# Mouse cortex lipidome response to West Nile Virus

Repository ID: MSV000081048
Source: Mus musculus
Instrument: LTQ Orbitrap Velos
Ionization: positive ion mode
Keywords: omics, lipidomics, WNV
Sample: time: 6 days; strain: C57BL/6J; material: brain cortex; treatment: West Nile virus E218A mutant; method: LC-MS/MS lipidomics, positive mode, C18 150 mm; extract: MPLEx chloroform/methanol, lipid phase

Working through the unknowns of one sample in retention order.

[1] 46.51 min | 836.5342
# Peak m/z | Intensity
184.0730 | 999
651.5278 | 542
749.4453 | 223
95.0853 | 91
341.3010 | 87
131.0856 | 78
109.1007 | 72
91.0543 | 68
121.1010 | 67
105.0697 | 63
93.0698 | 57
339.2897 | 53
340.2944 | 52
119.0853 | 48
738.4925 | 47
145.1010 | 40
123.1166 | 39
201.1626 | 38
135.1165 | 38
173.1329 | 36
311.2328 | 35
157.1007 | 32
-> By mass alone: 131.0856 C10H11+, 121.1010 C9H13+, 109.1007 C8H13+, 105.0697 C8H9+, 95.0853 C7H11+, 93.0698 C7H9+, 91.0543 C7H7+.

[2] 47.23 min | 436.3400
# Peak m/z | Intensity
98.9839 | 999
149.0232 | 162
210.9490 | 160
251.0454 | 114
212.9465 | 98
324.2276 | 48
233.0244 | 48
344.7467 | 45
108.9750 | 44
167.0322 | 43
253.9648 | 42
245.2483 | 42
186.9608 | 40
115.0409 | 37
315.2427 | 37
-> Tentative composition C26H46NO4+. Some main peaks are unassigned, so the spectrum may be mixed.

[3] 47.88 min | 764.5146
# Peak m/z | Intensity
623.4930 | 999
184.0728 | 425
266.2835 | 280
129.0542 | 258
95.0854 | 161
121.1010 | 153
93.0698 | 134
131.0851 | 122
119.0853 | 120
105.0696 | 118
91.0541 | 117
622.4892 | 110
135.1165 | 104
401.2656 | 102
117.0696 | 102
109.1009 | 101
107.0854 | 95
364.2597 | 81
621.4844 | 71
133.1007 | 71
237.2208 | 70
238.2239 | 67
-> By mass alone: 131.0851 C10H11+, 129.0542 C6H9O3+, 121.1010 C9H13+, 119.0853 C9H11+, 105.0696 C8H9+, 95.0854 C7H11+, 93.0698 C7H9+, 91.0541 C7H7+.

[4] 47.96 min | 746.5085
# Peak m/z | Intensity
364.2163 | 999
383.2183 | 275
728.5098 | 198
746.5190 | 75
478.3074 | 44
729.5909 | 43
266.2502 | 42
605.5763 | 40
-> Tentatively the lipid PE 38:6 (C43H74NO8P, [M+H-H2O]+). This scan alone may not settle the call. Confidence 0.66.

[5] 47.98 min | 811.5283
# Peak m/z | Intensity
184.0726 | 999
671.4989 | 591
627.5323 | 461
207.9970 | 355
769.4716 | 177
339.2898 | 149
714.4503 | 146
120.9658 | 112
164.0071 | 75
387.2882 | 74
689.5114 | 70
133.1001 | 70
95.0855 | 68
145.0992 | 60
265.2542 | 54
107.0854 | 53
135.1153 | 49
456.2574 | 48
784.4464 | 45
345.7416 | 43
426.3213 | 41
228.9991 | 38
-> By mass alone: 107.0854 C8H11+, 95.0855 C7H11+.

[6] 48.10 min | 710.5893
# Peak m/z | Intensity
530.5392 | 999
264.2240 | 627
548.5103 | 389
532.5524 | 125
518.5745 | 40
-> Composition C42H80NO7+; not identified further. This scan alone may not settle the call.

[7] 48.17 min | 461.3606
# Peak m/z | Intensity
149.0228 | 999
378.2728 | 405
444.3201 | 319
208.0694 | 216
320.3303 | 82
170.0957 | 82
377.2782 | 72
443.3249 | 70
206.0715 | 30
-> Likely formula C29H48O4 ([M+H]+, ion C29H49O4+). Likely class: Benzene and substituted derivatives. Confidence 0.95.
Structure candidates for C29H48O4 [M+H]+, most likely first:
0.16 1-O-decyl 2-O-undecyl benzene-1,2-dicarboxylate, CCCCCCCCCCCOC(=O)c1ccccc1C(=O)OCCCCCCCCCC
0.11 CCCCCCCCCCCCCCOC(=O)c1ccccc1C(=O)OC(C(C)C)C(C)C
0.09 2-O-heptan-2-yl 1-O-tetradecyl benzene-1,2-dicarboxylate, CCCCCCCCCCCCCCOC(=O)c1ccccc1C(=O)OC(C)CCCCC
0.05 CCCCCCCCCCCCCCOC(=O)c1ccccc1C(=O)OC(C)CCC(C)C
0.04 1-O-octyl 2-O-tridecyl benzene-1,2-dicarboxylate, CCCCCCCCCCCCCOC(=O)c1ccccc1C(=O)OCCCCCCCC
0.55 none of these

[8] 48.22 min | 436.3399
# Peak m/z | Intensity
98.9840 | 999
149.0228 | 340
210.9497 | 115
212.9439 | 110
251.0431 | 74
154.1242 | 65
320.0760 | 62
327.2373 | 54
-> Tentative composition C26H46NO4+. Some main peaks are unassigned, so the spectrum may be mixed.

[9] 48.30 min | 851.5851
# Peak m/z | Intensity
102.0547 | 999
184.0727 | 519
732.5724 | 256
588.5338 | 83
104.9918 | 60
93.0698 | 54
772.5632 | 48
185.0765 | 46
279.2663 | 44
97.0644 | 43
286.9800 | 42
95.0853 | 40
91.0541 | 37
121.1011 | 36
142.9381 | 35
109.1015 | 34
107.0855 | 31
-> By mass alone: 102.0547 C4H8NO2+, 93.0698 C7H9+.

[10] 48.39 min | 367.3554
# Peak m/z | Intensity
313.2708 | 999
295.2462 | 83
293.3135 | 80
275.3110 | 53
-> Tentative composition C24H47O2+. This scan alone may not settle the call. Some main peaks are unassigned, so the spectrum may be mixed.

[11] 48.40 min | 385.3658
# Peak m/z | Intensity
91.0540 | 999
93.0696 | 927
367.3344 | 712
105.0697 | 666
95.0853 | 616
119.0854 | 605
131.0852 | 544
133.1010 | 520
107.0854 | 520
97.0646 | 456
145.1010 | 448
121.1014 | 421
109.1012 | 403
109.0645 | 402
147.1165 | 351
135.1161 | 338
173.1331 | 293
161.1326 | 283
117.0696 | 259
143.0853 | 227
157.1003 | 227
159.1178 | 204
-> Tentative composition C24H49O3+. This scan alone may not settle the call. Confidence 0.77.

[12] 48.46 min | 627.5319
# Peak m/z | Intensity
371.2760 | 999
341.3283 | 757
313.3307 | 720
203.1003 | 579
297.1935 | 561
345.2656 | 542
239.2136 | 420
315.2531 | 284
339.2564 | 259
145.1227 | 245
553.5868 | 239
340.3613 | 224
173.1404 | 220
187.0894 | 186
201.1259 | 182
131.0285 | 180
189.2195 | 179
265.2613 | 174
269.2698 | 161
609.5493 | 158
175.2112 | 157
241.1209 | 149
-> Composition C41H71O4+; not identified further. This scan alone may not settle the call. Some main peaks are unassigned, so the spectrum may be mixed.

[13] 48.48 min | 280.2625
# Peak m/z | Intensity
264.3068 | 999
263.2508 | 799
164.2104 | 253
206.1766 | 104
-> Tentative composition C18H34NO+. Some main peaks are unassigned, so the spectrum may be mixed.

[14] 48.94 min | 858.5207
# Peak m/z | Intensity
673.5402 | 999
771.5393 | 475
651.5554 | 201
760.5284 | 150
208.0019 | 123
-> Likely formula C46H78NO10P ([M+Na]+, ion C46H78NNaO10P+). Likely class: Glycerophospholipids. This scan alone may not settle the call. Confidence 0.91.

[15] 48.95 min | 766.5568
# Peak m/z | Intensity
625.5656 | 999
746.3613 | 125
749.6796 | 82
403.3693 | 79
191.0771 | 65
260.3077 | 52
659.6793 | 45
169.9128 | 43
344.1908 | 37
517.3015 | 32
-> Tentative composition C40H81NO10P+. This scan alone may not settle the call. Confidence 0.72.

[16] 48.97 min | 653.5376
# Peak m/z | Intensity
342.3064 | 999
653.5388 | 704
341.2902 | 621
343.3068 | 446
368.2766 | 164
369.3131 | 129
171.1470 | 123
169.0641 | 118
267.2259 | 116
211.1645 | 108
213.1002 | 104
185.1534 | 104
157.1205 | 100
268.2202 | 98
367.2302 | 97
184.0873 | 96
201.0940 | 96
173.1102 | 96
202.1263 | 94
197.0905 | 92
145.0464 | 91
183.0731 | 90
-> Tentative composition C43H71O4+. The selected precursor is its M+2 isotope peak.

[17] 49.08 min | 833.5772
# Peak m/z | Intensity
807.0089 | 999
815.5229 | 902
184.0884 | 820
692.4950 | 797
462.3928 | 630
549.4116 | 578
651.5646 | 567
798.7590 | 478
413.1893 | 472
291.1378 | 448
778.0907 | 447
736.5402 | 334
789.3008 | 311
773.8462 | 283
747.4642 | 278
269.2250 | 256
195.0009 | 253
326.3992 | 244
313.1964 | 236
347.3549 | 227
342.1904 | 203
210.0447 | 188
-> Tentative composition C47H82N2O8P+.

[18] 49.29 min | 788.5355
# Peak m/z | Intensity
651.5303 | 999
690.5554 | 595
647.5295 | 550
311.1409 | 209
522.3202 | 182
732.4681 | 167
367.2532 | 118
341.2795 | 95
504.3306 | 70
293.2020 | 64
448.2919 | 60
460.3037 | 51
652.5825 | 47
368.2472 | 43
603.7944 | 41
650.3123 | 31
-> Tentative composition C40H80NNaO10P+. This ion alone may not settle the call. Confidence 0.53.

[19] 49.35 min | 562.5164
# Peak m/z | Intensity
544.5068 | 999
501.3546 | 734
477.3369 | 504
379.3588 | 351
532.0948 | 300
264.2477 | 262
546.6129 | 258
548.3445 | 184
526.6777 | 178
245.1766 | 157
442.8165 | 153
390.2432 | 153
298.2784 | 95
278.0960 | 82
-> Precursor loses H2O to 544.5068. Tentative composition C36H68NO3+.

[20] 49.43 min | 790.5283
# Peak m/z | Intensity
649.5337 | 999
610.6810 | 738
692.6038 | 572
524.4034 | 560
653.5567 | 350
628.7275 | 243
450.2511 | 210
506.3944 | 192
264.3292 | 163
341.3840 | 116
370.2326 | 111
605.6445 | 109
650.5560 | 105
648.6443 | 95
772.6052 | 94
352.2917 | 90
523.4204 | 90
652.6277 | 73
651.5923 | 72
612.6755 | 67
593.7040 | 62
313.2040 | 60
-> Tentative composition C43H78NNaO8P+. This ion alone may not settle the call.

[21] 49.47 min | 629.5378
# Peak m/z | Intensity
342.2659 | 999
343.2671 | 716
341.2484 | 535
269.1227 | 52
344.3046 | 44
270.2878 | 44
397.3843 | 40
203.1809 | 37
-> Tentative composition C41H71O4+. The selected precursor is its M+2 isotope peak.

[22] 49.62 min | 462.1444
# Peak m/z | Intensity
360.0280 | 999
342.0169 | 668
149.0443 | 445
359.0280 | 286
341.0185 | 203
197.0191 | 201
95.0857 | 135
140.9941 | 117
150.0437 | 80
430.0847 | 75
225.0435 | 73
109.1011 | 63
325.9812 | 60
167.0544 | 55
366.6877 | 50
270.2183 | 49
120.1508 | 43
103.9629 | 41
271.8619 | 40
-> By mass alone: 149.0443 C5H9O5+, 109.1011 C8H13+, 95.0857 C7H11+.
